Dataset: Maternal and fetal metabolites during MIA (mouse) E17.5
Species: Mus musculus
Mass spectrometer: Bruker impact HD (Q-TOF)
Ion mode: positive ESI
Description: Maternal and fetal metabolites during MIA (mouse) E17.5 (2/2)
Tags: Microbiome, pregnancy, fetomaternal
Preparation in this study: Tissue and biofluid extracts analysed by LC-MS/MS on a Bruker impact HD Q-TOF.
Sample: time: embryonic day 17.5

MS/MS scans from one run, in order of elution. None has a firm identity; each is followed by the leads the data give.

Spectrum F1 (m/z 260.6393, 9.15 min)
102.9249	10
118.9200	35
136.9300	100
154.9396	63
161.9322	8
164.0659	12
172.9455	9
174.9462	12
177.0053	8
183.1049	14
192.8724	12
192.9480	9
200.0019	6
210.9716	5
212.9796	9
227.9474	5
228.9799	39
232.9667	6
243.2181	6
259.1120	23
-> Reads as inorganic or metal-containing ion.

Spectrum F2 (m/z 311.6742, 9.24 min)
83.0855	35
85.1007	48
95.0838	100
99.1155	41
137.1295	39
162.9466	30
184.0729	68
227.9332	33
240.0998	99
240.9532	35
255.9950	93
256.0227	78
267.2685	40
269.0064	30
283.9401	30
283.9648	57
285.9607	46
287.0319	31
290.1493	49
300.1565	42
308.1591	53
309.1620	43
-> By mass alone: 99.1155 C7H15+, 85.1007 C6H13+, 83.0855 C6H11+. No confident formula. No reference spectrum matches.

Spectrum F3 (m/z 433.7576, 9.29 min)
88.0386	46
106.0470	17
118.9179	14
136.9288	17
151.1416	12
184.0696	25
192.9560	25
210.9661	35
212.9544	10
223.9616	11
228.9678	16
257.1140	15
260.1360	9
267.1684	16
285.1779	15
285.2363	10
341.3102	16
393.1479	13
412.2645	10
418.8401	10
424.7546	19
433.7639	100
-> By mass alone: 88.0386 C3H6NO2+. No confident formula. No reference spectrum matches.

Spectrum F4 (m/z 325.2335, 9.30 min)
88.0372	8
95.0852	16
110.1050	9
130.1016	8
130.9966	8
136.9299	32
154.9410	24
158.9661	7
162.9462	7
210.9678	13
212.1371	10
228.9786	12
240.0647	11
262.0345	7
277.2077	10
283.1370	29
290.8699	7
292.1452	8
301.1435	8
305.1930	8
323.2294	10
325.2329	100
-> Best ion formula, uncertain: C17H34NaO4+. Another ion of the same compound would help confirm this.

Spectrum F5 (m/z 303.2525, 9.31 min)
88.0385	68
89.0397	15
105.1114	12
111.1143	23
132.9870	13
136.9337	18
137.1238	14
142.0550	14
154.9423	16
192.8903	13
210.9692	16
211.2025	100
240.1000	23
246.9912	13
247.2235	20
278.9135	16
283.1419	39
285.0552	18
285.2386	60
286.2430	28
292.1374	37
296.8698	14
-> Best ion formula, uncertain: C17H35O4+. Much of the strong signal is not assigned to this ion.

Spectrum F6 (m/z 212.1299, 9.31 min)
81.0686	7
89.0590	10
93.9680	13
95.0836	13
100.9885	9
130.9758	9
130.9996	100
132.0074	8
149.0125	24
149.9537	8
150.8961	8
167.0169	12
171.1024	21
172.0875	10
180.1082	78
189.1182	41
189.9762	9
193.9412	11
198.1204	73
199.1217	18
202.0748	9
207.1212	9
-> No confident formula. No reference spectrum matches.

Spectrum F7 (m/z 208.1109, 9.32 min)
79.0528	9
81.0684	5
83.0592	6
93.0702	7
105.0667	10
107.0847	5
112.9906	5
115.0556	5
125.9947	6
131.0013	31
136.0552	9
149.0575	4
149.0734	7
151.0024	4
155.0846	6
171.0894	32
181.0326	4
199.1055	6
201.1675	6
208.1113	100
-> By mass alone: 155.0846 C12H11+, 93.0702 C7H9+. No confident formula. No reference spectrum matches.

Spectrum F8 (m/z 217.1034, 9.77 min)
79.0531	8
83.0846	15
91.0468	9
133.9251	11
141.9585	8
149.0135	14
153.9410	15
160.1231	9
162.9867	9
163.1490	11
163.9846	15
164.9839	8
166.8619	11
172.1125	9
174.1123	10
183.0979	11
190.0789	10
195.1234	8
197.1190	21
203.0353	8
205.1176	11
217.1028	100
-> By mass alone: 79.0531 C6H7+. No confident formula. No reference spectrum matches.

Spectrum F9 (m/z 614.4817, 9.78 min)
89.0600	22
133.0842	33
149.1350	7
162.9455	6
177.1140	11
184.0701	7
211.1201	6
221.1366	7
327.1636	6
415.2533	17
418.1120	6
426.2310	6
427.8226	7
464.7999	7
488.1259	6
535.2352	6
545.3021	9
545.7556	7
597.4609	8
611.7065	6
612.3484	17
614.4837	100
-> Best ion formula, uncertain: C31H68NO10+.

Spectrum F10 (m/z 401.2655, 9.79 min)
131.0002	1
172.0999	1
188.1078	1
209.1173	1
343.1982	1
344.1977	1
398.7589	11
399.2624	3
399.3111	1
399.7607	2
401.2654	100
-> Composition C23H38NaO4+; not identified further. Another ion of the same compound would help confirm this.

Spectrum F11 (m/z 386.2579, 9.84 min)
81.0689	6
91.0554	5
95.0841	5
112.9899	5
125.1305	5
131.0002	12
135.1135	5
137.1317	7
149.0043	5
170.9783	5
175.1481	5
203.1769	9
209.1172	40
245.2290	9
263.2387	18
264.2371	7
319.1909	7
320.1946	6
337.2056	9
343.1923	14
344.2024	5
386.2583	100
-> By mass alone: 137.1317 C10H17+, 81.0689 C6H9+. No confident formula. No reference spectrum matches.

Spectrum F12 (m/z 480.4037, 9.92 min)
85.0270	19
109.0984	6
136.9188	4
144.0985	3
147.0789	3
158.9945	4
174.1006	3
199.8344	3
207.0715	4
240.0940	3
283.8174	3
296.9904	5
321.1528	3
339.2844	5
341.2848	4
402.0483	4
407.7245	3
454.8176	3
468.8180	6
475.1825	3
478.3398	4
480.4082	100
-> No confident formula. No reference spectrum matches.

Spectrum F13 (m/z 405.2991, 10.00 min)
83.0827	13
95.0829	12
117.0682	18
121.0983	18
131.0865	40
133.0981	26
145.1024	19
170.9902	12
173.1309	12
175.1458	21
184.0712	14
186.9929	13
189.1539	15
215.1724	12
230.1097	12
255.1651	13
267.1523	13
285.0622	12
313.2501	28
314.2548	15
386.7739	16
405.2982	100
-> By mass alone: 173.1309 C13H17+. No confident formula. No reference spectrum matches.

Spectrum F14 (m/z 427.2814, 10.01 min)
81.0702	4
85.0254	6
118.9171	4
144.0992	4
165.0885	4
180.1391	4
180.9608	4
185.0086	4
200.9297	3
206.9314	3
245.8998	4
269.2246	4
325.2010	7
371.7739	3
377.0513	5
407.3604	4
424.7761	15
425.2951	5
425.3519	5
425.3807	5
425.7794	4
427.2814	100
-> By mass alone: 81.0702 C6H9+. No confident formula. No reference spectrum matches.

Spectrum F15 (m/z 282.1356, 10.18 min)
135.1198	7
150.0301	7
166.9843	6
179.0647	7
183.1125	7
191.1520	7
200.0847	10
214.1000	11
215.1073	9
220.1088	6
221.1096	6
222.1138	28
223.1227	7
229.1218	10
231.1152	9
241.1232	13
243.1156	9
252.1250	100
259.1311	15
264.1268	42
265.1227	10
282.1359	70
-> Precursor loses CH2O to 252.1250, C2H4O2 to 222.1138. No confident formula. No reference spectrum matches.
